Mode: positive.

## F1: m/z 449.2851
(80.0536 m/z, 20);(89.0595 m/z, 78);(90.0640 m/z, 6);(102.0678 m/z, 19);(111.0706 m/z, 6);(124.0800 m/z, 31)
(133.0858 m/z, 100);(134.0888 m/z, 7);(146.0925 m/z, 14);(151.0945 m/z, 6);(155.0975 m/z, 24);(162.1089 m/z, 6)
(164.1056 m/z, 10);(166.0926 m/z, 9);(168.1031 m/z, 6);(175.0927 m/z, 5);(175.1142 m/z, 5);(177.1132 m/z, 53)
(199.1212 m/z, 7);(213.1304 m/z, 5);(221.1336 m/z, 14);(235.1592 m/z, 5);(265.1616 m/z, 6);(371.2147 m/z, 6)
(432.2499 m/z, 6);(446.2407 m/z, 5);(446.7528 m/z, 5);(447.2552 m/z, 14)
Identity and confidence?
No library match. No confident formula. Low-mass fragments fit 133.0858 C6H13O3+, 89.0595 C4H9O2+. Commonly read as 133.0858 (polyethylene glycol unit), 89.0595 (polyethylene glycol unit), though other structures fit. It comes off at 3.6 min.

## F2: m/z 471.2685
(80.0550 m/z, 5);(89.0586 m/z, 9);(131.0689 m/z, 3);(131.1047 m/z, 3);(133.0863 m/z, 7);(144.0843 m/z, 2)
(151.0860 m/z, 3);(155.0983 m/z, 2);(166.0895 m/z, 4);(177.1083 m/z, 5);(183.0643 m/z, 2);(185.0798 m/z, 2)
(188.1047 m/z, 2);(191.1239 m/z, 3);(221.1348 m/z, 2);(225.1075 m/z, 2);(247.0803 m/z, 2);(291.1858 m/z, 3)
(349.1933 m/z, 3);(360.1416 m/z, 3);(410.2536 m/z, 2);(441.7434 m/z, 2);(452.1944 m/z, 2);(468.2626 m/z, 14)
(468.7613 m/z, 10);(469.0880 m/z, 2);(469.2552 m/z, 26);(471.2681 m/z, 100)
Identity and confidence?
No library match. No confident formula. Low-mass fragments fit 133.0863 C6H13O3+. Commonly read as 133.0863 (polyethylene glycol unit), though other structures fit. It comes off at 3.6 min.

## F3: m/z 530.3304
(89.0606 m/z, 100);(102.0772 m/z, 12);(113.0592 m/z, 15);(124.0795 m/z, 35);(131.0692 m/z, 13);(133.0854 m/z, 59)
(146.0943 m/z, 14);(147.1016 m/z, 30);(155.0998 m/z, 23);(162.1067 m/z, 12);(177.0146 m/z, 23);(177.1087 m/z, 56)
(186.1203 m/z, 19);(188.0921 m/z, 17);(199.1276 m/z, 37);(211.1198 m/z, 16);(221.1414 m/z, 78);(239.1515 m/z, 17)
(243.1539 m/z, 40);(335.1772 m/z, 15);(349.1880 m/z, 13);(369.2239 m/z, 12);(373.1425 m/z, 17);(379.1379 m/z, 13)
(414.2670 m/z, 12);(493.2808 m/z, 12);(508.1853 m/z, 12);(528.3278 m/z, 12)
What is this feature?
Ion formula probably C27H48NO9+. This scan alone may not settle the call. It comes off at 3.6 min.

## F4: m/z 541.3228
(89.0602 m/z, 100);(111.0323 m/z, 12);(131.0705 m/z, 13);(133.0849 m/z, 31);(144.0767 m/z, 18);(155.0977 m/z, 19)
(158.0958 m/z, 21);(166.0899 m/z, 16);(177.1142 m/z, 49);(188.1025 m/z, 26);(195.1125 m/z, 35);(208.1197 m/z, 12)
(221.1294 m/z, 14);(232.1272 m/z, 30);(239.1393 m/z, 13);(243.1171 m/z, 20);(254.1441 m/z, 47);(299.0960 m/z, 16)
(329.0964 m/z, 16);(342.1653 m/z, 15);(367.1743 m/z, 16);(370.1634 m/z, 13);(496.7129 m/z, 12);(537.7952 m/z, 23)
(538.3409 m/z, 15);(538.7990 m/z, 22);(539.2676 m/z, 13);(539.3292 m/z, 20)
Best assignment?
Ion formula probably C25H49O12+. This scan alone may not settle the call. Much of the strong signal is not assigned to this ion. It comes off at 3.6 min.

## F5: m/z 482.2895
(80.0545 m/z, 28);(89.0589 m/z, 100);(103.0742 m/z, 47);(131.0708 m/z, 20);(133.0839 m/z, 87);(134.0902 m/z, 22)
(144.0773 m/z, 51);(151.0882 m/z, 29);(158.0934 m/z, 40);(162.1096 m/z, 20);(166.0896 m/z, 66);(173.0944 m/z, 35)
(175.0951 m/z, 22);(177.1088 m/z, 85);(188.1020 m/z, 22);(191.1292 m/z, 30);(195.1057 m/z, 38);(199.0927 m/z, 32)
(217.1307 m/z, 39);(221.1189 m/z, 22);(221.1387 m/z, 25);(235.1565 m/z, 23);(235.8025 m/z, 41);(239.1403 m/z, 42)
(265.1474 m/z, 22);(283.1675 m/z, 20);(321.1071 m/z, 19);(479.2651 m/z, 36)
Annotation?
Ion formula probably C29H40NO5+. It comes off at 3.6 min.

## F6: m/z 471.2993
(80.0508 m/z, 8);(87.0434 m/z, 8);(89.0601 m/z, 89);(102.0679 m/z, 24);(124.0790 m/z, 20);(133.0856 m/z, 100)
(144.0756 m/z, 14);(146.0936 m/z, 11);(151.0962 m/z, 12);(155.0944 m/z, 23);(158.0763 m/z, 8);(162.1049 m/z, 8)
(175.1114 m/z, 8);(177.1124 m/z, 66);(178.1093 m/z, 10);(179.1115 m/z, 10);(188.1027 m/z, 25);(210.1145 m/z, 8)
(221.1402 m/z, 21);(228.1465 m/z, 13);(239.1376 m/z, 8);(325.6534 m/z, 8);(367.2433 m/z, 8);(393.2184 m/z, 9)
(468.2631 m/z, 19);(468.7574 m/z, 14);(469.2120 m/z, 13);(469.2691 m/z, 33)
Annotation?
Ion formula probably C21H44NO10+. What was isolated is the M+1 isotope of that ion. Estimated probability 0.68. It comes off at 3.6 min.

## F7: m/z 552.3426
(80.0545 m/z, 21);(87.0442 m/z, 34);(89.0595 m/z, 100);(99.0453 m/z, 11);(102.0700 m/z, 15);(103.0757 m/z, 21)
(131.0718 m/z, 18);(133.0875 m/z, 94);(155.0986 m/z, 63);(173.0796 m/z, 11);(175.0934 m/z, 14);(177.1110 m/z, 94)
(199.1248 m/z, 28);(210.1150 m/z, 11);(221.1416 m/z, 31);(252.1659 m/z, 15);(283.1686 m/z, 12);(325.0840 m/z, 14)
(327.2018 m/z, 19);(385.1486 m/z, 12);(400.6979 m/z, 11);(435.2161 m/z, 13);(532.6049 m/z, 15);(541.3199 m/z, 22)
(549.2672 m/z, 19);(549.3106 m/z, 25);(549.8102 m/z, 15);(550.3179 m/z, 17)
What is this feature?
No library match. No confident formula. Low-mass fragments fit 103.0757 C5H11O2+, 89.0595 C4H9O2+, 87.0442 C4H7O2+. Commonly read as 89.0595 (polyethylene glycol unit), though other structures fit. It comes off at 3.6 min.

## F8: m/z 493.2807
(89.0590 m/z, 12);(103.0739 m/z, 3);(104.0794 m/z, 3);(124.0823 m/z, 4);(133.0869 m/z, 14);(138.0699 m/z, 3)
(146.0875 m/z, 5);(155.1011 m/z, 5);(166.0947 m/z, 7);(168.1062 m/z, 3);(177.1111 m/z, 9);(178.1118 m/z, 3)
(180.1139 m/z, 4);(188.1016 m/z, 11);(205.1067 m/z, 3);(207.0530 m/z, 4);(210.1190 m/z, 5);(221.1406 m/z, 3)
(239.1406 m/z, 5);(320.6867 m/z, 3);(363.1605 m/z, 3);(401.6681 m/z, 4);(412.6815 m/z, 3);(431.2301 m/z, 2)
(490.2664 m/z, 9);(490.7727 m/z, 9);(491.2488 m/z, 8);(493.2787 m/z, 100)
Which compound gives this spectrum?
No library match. No confident formula. Low-mass fragments fit 89.0590 C4H9O2+. Commonly read as 89.0590 (polyethylene glycol unit), though other structures fit. It comes off at 3.6 min.

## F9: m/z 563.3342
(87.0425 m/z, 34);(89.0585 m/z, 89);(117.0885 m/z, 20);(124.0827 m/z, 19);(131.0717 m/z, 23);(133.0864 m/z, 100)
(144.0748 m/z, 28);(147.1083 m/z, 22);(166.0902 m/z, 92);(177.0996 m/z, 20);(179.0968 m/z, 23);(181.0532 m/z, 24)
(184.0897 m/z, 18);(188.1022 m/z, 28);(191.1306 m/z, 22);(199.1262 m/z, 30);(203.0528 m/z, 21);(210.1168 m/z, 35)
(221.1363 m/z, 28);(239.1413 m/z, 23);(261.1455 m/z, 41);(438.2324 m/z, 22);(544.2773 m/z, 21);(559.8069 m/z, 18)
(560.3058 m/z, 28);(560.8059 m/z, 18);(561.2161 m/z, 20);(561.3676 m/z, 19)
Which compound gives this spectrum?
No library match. No confident formula. Low-mass fragments fit 133.0864 C6H13O3+. Commonly read as 133.0864 (polyethylene glycol unit), though other structures fit. It comes off at 3.6 min.

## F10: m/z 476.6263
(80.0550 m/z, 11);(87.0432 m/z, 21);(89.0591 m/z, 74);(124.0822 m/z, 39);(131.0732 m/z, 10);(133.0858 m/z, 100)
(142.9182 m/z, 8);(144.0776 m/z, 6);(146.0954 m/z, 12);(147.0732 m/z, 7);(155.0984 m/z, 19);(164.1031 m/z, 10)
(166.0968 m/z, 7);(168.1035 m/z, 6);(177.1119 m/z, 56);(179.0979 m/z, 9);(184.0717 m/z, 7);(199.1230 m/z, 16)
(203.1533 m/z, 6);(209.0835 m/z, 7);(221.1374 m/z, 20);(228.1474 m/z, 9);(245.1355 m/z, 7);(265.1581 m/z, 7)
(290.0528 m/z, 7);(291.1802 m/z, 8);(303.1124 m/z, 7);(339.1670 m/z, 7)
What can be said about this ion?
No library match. No confident formula. Low-mass fragments fit 166.0968 C8H12N3O+, 133.0858 C6H13O3+, 89.0591 C4H9O2+, 87.0432 C4H7O2+. Commonly read as 133.0858 (polyethylene glycol unit), 89.0591 (polyethylene glycol unit), though other structures fit. It comes off at 3.6 min.

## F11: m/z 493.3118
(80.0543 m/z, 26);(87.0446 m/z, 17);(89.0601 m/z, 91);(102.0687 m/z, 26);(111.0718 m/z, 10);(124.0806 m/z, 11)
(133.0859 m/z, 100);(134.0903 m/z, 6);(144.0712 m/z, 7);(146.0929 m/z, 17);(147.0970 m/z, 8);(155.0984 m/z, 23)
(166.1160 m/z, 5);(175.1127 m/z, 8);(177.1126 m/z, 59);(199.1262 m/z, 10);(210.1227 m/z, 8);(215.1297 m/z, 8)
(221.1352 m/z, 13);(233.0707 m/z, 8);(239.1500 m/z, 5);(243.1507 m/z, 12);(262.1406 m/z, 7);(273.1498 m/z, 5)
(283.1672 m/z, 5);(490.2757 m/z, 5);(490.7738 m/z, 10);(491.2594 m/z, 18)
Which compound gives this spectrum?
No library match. No confident formula. Low-mass fragments fit 133.0859 C6H13O3+, 89.0601 C4H9O2+, 87.0446 C4H7O2+. Commonly read as 133.0859 (polyethylene glycol unit), 89.0601 (polyethylene glycol unit), though other structures fit. It comes off at 3.6 min.

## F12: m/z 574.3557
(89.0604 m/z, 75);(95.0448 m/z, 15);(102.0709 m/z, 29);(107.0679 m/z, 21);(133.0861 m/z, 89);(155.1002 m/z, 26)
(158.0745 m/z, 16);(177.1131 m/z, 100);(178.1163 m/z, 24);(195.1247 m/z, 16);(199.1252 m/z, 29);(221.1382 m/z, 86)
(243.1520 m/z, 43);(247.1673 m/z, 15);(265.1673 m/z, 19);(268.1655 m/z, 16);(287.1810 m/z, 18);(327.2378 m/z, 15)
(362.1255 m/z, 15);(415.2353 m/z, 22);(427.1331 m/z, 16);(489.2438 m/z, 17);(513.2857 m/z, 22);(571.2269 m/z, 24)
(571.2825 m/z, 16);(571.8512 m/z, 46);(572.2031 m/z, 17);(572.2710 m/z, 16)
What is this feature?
Ion formula probably C29H52NO10+. This scan alone may not settle the call. It comes off at 3.6 min.

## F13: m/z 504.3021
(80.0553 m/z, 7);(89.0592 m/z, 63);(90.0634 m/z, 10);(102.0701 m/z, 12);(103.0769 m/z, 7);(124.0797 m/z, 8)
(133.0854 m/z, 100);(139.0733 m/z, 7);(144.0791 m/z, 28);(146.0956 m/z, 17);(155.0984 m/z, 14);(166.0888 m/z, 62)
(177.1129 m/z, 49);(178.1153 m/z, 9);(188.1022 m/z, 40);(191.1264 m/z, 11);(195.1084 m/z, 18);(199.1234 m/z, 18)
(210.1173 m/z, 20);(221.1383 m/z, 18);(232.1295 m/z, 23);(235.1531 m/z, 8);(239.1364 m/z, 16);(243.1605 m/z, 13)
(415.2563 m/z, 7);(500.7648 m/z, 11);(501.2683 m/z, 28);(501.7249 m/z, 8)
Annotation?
Ion formula probably C21H46NO12+. This scan alone may not settle the call. It comes off at 3.7 min.

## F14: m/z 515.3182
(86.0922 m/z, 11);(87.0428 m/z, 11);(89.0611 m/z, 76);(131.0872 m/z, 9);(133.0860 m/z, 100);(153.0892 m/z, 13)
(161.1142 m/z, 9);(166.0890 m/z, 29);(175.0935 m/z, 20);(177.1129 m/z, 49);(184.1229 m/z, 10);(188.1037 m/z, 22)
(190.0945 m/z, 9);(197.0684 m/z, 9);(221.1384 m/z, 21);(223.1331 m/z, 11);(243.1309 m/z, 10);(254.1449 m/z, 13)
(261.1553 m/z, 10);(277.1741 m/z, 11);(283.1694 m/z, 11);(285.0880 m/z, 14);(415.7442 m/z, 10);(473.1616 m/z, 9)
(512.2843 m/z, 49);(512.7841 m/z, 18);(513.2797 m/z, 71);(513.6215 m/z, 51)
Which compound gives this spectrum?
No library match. No confident formula. Low-mass fragments fit 133.0860 C6H13O3+. Commonly read as 133.0860 (polyethylene glycol unit), though other structures fit. It comes off at 3.7 min.

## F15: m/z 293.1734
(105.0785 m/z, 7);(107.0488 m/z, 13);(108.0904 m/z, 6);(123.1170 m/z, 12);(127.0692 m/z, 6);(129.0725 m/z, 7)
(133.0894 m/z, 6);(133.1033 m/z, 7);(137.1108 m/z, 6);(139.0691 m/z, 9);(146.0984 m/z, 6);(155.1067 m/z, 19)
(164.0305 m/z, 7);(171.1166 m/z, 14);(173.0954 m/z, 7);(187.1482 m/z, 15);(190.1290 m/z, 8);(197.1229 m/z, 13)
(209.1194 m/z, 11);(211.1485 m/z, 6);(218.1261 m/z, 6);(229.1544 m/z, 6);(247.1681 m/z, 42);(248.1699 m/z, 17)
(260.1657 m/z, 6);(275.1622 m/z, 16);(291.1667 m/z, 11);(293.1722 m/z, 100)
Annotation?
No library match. No confident formula. Neutral losses: H2O to 275.1622, CH2O2 to 247.1681. Low-mass fragments fit 171.1166 C13H15+, 155.1067 C9H15O2+, 123.1170 C9H15+, 107.0488 C7H7O+. It comes off at 3.7 min.

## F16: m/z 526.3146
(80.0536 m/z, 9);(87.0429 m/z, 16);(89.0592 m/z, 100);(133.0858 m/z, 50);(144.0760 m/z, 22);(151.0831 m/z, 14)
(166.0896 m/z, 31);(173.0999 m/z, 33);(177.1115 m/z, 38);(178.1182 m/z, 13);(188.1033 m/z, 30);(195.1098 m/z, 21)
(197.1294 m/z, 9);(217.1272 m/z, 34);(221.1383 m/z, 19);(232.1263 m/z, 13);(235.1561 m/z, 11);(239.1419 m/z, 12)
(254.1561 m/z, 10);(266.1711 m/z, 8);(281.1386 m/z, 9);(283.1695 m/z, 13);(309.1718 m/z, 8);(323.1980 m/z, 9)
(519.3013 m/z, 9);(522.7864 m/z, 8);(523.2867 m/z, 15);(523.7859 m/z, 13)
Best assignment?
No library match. No confident formula. Low-mass fragments fit 144.0760 C5H10N3O2+, 133.0858 C6H13O3+, 89.0592 C4H9O2+. Commonly read as 133.0858 (polyethylene glycol unit), 89.0592 (polyethylene glycol unit), though other structures fit. It comes off at 3.7 min.

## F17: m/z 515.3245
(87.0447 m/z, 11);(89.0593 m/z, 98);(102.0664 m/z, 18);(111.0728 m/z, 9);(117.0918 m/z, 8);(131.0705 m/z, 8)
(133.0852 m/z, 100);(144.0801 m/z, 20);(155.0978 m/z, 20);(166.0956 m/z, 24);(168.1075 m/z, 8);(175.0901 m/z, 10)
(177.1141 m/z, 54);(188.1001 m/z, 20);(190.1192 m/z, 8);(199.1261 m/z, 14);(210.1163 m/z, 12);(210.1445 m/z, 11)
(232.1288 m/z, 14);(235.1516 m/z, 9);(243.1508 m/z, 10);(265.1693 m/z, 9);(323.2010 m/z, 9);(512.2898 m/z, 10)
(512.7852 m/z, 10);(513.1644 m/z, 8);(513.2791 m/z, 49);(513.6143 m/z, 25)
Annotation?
Ion formula probably C23H48NO11+. What was isolated is the M+1 isotope of that ion. Estimated probability 0.60. It comes off at 3.7 min.

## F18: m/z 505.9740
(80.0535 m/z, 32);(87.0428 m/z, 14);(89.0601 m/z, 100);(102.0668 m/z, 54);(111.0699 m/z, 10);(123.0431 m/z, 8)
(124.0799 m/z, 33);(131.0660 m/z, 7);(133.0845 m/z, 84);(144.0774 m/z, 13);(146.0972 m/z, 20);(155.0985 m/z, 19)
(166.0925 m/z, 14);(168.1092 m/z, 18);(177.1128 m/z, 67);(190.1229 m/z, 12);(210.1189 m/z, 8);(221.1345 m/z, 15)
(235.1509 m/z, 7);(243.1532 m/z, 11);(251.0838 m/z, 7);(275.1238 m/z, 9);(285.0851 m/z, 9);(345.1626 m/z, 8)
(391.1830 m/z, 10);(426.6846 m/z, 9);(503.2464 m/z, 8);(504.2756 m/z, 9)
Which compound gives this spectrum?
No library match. No confident formula. Low-mass fragments fit 89.0601 C4H9O2+. Commonly read as 89.0601 (polyethylene glycol unit), though other structures fit. It comes off at 3.7 min.

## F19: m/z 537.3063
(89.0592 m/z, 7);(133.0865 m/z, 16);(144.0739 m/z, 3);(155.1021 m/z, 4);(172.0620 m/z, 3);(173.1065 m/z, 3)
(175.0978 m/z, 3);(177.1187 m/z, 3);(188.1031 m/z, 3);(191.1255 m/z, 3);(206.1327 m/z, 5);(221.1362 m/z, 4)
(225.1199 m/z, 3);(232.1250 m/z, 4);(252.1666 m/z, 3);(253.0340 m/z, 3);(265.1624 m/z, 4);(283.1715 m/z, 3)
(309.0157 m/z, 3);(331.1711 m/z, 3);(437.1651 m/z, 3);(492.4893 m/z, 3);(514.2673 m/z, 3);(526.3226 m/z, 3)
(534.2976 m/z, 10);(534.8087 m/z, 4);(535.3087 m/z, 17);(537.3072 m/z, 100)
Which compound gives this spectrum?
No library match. No confident formula. Low-mass fragments fit 173.1065 C11H13N2+, 89.0592 C4H9O2+. Commonly read as 89.0592 (polyethylene glycol unit), though other structures fit. It comes off at 3.7 min.
